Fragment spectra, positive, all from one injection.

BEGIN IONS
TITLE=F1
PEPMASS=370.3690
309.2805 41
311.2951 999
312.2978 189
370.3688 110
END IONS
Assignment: [M]+ of C23H48NO2; probably Choline stearate, CCCCCCCCCCCCCCCCCC(=O)OCC[N+](C)(C)C or a near isomer. Confidence 0.80. Retention time: 510 s.
Chance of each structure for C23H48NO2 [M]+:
  Choline stearate, CCCCCCCCCCCCCCCCCC(=O)OCC[N+](C)(C)C (80%)
  something else (20%)
Assigned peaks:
  370.3688 precursor
  311.2951 C20H39O2+ loss of C3H9N

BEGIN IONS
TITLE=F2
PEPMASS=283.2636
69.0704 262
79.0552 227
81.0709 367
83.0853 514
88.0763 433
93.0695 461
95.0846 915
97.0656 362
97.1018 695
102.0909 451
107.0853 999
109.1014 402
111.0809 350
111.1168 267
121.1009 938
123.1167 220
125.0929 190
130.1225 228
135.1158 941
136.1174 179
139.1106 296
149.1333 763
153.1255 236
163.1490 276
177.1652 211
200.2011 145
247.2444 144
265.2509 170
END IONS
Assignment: Likely formula C18H34O2 ([M+H]+, ion C18H35O2+). Confidence 0.84. Retention time: 543 s.
Assigned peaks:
  149.1333 C11H17+
  135.1158 C10H15+
  123.1167 C9H15+
  121.1009 C9H13+
  111.1168 C8H15+
  111.0809 C7H11O+
  109.1014 C8H13+
  107.0853 C8H11+
  97.1018 C7H13+
  97.0656 C6H9O+
  95.0846 C7H11+
  93.0695 C7H9+
  83.0853 C6H11+
  79.0552 C6H7+
  69.0704 C5H9+

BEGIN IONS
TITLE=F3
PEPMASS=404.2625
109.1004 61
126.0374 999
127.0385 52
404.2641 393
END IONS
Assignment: Best ion formula, uncertain: C24H38NO2S+. Confidence 0.51. Retention time: 553 s.
Chance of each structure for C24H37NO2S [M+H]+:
  CC1=CCC(C(C)=Cc2csc(C)n2)OC(C)C(=O)C(C)C(C)C(C)CCC1 (33%)
  something else (67%)
Assigned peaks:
  404.2641 precursor
  126.0374 C6H8NS+
  109.1004 C8H13+

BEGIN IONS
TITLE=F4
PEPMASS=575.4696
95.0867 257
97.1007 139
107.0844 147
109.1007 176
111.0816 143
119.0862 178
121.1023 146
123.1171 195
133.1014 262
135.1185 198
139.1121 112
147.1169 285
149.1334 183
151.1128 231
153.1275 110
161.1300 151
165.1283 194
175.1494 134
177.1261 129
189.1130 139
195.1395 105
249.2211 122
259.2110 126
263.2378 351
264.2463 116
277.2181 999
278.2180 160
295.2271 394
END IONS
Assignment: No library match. No formula scored well. Small ions: 153.1275 C10H17O+, 147.1169 C11H15+, 139.1121 C9H15O+, 133.1014 C10H13+, 123.1171 C9H15+, 119.0862 C9H11+, 109.1007 C8H13+, 97.1007 C7H13+. Retention time: 569 s.

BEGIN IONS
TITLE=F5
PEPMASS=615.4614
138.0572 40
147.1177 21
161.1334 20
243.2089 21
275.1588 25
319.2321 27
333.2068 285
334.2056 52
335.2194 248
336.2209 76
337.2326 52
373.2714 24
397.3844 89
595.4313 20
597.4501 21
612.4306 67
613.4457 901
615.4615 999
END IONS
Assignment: Best ion formula, uncertain: C36H64NaO6+. Retention time: 569 s.

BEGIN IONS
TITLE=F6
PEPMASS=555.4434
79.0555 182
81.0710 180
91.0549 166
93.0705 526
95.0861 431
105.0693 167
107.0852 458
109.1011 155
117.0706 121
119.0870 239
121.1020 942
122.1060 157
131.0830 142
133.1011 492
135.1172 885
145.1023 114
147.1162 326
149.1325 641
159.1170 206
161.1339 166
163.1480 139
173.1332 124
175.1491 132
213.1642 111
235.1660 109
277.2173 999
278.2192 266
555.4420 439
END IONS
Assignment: Best ion formula, uncertain: C36H59O4+. Another ion of the same compound would help confirm this. Confidence 0.52. Retention time: 582 s.
Assigned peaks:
  555.4420 precursor
  277.2173 C18H29O2+
  213.1642 C16H21+
  173.1332 C13H17+
  163.1480 C12H19+
  159.1170 C12H15+
  149.1325 C11H17+
  147.1162 C11H15+
  135.1172 C10H15+
  133.1011 C10H13+
  121.1020 C9H13+
  117.0706 C9H9+
  109.1011 C8H13+
  107.0852 C8H11+
  105.0693 C8H9+
  95.0861 C7H11+
  93.0705 C7H9+
  91.0549 C7H7+

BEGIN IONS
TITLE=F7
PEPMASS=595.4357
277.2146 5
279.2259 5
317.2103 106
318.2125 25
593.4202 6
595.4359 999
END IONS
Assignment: Likely formula C36H60O5 ([M+Na]+, ion C36H60NaO5+). Another ion of the same compound would help confirm this. Confidence 0.71. Retention time: 584 s.

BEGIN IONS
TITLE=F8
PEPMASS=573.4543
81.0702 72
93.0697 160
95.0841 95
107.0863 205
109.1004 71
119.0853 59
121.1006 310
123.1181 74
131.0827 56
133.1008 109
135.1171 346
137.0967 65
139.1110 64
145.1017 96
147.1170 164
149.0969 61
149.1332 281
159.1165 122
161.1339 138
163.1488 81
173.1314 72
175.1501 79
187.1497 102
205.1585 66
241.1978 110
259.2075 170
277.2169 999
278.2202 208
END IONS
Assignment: Best ion formula, uncertain: C36H61O5+. Retention time: 585 s.
Assigned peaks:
  277.2169 C18H29O2+
  205.1585 C14H21O+
  163.1488 C12H19+
  159.1165 C12H15+
  149.1332 C11H17+
  149.0969 C10H13O+
  147.1170 C11H15+
  145.1017 C11H13+
  139.1110 C9H15O+
  137.0967 C9H13O+
  135.1171 C10H15+
  133.1008 C10H13+
  121.1006 C9H13+
  119.0853 C9H11+
  109.1004 C8H13+
  107.0863 C8H11+
  93.0697 C7H9+
  81.0702 C6H9+

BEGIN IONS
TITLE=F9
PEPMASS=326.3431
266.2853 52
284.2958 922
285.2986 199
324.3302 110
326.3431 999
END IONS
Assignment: Best ion formula, uncertain: C21H44NO+. Confidence 0.76. Retention time: 591 s.
Chance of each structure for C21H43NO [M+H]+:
  N-propan-2-yloctadecanamide, CCCCCCCCCCCCCCCCCC(=O)NC(C)C (14%)
  16-methyl-N-propan-2-ylheptadecanamide, CC(C)CCCCCCCCCCCCCCC(=O)NC(C)C (7%)
  something else (79%)
Assigned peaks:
  326.3431 precursor
  284.2958 C18H38NO+ loss of C3H6
  266.2853 C18H36N+ loss of C3H8O

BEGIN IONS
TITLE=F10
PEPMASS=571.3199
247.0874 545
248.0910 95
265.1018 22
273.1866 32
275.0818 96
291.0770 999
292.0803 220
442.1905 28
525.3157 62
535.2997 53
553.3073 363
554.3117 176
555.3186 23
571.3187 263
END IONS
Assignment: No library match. Formula candidates: C32H47N2O5S+ 0.62. If C32H47N2O5S+: peaks explained: 553.3073 C32H45N2O4S+, 535.2997 C32H43N2O3S+, 525.3157 C31H45N2O3S+, 291.0770 C17H11N2O3+, 275.0818 C17H11N2O2+, 247.0874 C16H11N2O+. Neutral losses: H2O to 553.3073. Retention time: 592 s.

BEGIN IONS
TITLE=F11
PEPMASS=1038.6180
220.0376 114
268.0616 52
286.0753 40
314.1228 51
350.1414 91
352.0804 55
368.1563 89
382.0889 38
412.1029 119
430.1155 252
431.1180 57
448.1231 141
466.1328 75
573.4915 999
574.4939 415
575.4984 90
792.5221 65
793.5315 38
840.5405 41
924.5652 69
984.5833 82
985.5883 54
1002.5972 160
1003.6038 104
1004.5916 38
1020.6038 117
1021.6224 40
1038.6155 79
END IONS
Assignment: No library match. No formula scored well. Neutral losses: H2O to 1020.6038, 2 H2O to 1002.5972. Retention time: 594 s.

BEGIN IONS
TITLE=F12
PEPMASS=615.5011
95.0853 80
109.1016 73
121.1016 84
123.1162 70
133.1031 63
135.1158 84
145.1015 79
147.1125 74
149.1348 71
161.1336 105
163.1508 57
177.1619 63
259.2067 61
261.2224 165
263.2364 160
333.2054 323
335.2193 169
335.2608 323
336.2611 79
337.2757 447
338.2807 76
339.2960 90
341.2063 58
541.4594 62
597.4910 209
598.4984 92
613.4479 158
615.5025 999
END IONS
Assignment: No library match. No formula scored well. Neutral losses: H2O to 597.4910. Small ions: 147.1125 C6H15N2O2+, 145.1015 C11H13+, 123.1162 C9H15+, 121.1016 C9H13+, 109.1016 C8H13+, 95.0853 C7H11+. Retention time: 596 s.

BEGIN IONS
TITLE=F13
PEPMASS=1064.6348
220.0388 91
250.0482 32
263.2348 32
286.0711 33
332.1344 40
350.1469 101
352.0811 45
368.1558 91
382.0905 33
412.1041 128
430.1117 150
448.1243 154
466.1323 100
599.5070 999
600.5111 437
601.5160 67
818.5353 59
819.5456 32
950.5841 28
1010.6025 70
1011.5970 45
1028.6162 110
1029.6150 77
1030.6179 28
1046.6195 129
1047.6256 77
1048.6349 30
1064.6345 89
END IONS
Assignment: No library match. No formula scored well. Neutral losses: H2O to 1046.6195, 2 H2O to 1028.6162. Retention time: 596 s.

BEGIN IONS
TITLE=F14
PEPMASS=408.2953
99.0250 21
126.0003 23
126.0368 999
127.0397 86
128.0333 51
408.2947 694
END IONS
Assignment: Likely formula C24H41NO2S ([M+H]+, ion C24H42NO2S+). Confidence 0.82. Retention time: 602 s.
Assigned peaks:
  408.2947 precursor
  126.0368 C6H8NS+

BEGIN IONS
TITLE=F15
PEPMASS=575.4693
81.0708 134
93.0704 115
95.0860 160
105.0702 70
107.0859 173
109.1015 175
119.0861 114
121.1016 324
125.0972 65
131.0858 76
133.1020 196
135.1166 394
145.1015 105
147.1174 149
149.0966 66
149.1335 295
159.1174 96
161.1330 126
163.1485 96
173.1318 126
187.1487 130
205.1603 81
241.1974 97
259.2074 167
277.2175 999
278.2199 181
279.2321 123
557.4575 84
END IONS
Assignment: Best ion formula, uncertain: C36H63O5+. Confidence 0.69. Retention time: 604 s.
Assigned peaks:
  557.4575 C36H61O4+ loss of H2O
  279.2321 C18H31O2+
  277.2175 C18H29O2+
  187.1487 C14H19+
  173.1318 C13H17+
  163.1485 C12H19+
  161.1330 C12H17+
  159.1174 C12H15+
  149.0966 C10H13O+
  147.1174 C11H15+
  145.1015 C11H13+
  135.1166 C10H15+
  133.1020 C10H13+
  131.0858 C10H11+
  121.1016 C9H13+
  119.0861 C9H11+
  109.1015 C8H13+
  107.0859 C8H11+
  105.0702 C8H9+
  95.0860 C7H11+
  93.0704 C7H9+
  81.0708 C6H9+

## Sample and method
Source given for the study: food metagenome
Mass spectrometer: maXis
Preparation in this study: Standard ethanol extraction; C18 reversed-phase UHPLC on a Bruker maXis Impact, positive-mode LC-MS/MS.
Extract: ethanol
Material: Nekton recovering supplement for insect eating birds
Method: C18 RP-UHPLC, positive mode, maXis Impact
Project: GFOP - Food - Plate10 complex condiments
